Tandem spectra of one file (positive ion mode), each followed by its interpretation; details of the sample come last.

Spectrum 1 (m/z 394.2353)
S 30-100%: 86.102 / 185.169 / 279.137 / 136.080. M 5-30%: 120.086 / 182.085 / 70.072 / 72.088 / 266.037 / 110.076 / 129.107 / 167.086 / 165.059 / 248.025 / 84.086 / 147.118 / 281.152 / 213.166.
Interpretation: Ion formula probably C20H32N3O5+. This scan alone may not settle the call. Some main peaks are unassigned, so the spectrum may be mixed. RT 183 s.

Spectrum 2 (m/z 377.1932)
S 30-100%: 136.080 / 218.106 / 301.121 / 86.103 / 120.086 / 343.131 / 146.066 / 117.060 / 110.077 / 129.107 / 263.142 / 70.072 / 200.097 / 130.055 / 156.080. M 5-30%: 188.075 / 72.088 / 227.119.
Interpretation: Composition C16H29N2O8+; not identified further. This scan alone may not settle the call. RT 177 s.

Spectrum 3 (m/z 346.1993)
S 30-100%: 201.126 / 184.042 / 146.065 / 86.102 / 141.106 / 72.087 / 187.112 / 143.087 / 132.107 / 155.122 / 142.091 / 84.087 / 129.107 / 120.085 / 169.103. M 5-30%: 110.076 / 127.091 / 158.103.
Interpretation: Ion formula probably C15H28N3O6+. This scan alone may not settle the call. Some main peaks are unassigned, so the spectrum may be mixed. RT 182 s.

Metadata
Organism or sample type: Mus musculus
MS platform: impact
This injection: health: Chagas disease (infected); infection phase: post; time: day 64 post-infection; latitude and longitude as deposited: 32.84 N, 117.26 W; extract: 50% methanol; method: LC-MS C18 positive ESI, maXis Impact; treatment: Trypanosoma cruzi infection (CL+Luc); material: feces
Repository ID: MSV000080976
